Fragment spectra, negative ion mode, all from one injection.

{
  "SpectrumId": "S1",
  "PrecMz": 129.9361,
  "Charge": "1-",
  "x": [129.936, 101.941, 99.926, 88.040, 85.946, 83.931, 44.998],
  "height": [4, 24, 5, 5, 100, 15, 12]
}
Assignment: Reads as inorganic or metal-containing ion. RT 7.4 min. Energy setting: 30.

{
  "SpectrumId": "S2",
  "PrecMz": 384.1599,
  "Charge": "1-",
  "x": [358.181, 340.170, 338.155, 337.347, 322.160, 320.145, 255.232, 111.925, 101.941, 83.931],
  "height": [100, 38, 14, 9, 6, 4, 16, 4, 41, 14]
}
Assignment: Mass differences fit CO2 to 340.170, CH2O2 to 338.155. No formula scored well. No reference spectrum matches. RT 7.4 min. Energy setting: 30.

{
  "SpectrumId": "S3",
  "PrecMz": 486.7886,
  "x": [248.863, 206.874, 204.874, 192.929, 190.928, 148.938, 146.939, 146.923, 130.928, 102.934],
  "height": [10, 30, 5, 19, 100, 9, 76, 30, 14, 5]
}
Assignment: Reads as inorganic or metal-containing ion. RT 7.4 min. Energy setting: 30.

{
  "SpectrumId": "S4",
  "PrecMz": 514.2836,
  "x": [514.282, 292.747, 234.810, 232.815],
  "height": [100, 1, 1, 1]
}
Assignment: Tentative composition C26H44NO7S-. This scan alone may not settle the call. RT 7.4 min. Energy setting: 30.

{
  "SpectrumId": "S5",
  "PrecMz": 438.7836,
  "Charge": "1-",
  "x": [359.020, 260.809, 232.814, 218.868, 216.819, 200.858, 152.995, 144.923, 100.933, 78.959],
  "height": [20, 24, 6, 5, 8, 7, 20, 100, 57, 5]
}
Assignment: Reads as inorganic or metal-containing ion. RT 7.4 min. Energy setting: 30.

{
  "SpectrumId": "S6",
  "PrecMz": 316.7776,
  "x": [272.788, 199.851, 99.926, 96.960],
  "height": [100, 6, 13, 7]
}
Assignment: Reads as inorganic or metal-containing ion. RT 7.4 min. Energy setting: 30.

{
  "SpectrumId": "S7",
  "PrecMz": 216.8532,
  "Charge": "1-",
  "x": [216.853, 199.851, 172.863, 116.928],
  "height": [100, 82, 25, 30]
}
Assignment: Reads as inorganic or metal-containing ion. RT 7.4 min. Energy setting: 30.

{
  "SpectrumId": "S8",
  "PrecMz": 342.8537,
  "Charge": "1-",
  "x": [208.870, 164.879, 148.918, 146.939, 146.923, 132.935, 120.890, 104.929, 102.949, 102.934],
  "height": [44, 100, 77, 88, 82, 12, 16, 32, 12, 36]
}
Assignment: Reads as inorganic or metal-containing ion. RT 7.4 min. Energy setting: 30.

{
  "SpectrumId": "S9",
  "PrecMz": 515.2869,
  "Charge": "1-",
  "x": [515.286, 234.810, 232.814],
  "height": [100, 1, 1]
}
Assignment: Tentative composition C26H44NO7S-. The selected precursor is its M+1 isotope peak. RT 7.4 min. Energy setting: 30.

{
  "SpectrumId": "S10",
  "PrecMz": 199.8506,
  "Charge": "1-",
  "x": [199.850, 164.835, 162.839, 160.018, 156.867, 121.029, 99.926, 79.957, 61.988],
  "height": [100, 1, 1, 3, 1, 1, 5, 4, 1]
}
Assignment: Reads as inorganic or metal-containing ion. RT 7.5 min. Energy setting: 30.

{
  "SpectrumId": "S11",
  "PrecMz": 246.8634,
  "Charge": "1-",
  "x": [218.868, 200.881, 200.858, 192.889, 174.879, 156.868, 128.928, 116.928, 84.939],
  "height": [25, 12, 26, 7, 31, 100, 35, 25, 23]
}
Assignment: Reads as inorganic or metal-containing ion. RT 7.5 min. Energy setting: 30.

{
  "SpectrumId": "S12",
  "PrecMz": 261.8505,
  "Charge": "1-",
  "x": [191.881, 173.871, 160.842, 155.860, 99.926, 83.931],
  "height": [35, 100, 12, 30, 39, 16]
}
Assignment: Reads as inorganic or metal-containing ion. RT 7.5 min. Energy setting: 30.

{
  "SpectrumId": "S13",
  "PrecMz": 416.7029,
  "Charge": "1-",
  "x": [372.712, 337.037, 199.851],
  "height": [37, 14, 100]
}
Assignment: Reads as inorganic or metal-containing ion. RT 7.5 min. Energy setting: 30.

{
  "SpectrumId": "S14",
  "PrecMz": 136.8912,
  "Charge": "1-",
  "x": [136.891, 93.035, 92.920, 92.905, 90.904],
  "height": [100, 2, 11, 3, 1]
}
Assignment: Reads as inorganic or metal-containing ion. RT 7.5 min. Energy setting: 30.

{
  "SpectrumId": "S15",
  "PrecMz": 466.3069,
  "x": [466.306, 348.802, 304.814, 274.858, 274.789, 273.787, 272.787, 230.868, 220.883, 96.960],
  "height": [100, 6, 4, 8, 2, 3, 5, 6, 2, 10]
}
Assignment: Ion formula C27H45O4S-; adduct and structure open. The selected precursor is its M+1 isotope peak. RT 7.5 min. Energy setting: 30.

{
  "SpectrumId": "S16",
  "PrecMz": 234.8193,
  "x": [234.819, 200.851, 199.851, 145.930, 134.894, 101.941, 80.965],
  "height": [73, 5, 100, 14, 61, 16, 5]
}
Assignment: Reads as inorganic or metal-containing ion. RT 7.5 min. Energy setting: 30.

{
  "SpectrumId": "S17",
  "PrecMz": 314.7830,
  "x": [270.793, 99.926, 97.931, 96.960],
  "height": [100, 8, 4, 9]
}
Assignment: Reads as inorganic or metal-containing ion. RT 7.5 min. Energy setting: 30.

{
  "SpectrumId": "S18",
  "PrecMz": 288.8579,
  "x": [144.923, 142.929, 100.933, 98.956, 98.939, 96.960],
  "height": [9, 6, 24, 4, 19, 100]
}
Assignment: Reads as inorganic or metal-containing ion. The spectrum may be mixed. RT 7.5 min. Energy setting: 30.

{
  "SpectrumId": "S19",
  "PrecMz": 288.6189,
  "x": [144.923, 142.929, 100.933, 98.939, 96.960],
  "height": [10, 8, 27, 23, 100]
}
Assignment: Reads as inorganic or metal-containing ion. RT 7.5 min. Energy setting: 30.

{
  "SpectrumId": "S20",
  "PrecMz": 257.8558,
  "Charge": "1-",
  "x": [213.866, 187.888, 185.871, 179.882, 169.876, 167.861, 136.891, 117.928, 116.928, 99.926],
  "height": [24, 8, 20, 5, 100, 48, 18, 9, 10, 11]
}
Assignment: Reads as inorganic or metal-containing ion. RT 7.5 min. Energy setting: 30.

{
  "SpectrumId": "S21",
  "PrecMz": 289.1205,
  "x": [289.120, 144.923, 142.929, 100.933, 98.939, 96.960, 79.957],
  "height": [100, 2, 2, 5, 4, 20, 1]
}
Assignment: Reads as inorganic or metal-containing ion. The spectrum may be mixed. RT 7.5 min. Energy setting: 30.

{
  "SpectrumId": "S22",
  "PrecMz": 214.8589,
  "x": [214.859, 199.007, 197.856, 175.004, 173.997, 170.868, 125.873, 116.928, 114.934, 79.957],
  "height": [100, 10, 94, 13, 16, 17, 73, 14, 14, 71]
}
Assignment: Reads as inorganic or metal-containing ion. RT 7.5 min. Energy setting: 30.

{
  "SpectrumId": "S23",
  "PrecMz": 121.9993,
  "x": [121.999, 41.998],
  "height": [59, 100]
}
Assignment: Tentative composition C4N3O2-. This scan alone may not settle the call. RT 7.5 min. Energy setting: 30.

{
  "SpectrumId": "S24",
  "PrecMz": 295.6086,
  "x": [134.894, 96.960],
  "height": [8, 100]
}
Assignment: Reads as multiply charged ion. Another ion of the same compound would help confirm this. RT 7.5 min. Energy setting: 30.

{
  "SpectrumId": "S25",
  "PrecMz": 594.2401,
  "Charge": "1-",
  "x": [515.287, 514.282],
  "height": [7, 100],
  "assignment": ["", "C26H44NO7S- loss of SO3"]
}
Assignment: Likely formula C26H45NO10S2 ([M-H]-, ion C26H44NO10S2-). RT 7.5 min. Energy setting: 30.
Chance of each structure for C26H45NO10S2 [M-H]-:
CC(CCC(=O)NCCS(=O)(=O)O)C1CCC2C3C(OS(=O)(=O)O)CC4CC(O)CCC4(C)C3CC(O)C12C 0.12
CC(CCC(=O)NCCS(=O)(=O)O)C1CCC2C3C(OS(=O)(=O)O)C(O)C4CC(O)CCC4(C)C3CCC12C 0.10
3-Sulfocholyltaurine, CC(CCC(=O)NCCS(=O)(=O)O)C1CCC2C3C(O)CC4CC(OS(=O)(=O)O)CCC4(C)C3CC(O)C12C 0.10
none of these 0.68

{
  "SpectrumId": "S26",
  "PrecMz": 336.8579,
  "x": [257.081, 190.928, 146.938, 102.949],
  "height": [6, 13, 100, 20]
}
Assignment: Reads as inorganic or metal-containing ion. RT 7.5 min. Energy setting: 30.

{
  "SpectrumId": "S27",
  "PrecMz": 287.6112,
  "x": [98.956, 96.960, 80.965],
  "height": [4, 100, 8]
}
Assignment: Reads as inorganic or metal-containing ion. RT 7.5 min. Energy setting: 30.

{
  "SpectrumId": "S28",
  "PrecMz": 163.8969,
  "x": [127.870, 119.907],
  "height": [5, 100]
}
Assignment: Reads as inorganic or metal-containing ion. RT 7.5 min. Energy setting: 30.

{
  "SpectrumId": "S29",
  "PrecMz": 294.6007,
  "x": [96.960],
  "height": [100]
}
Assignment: Reads as multiply charged ion. Another ion of the same compound would help confirm this. RT 7.5 min. Energy setting: 30.

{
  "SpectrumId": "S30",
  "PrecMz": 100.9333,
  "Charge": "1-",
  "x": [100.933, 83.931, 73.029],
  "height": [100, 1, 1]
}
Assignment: Reads as inorganic or metal-containing ion. This scan alone may not settle the call. RT 7.5 min. Energy setting: 30.

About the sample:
Organism: Mus musculus
Instrument: Thermo Orbitrap Exploris 120
Study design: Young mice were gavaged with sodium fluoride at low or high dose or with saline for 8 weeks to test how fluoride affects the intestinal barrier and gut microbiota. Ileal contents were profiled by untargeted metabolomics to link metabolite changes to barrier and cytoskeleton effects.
Strain: C57BL/6J
Time: 8 weeks
Material: ileal contents
Treatment: sodium fluoride (gavage)
Extract: 80% methanol-water
Dose: 12 mg/kg
Title: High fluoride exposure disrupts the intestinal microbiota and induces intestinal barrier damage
